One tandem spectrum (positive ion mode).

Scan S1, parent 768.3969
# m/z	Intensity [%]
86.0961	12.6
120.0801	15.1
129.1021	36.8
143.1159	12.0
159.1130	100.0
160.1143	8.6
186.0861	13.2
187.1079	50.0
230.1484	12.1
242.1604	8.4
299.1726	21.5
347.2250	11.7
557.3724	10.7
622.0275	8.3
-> Low-mass fragments fit 159.1130 C7H15N2O2+, 129.1021 C6H13N2O+, 86.0961 C5H12N+. No confident formula. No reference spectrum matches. It comes off at 4.8 min.

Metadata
Organism: Homo sapiens
Mass spectrometer: maXis
Sample: mdd onset: After HIV; clinical group: HIV+, Lifetime MDD; material: blood plasma
Study: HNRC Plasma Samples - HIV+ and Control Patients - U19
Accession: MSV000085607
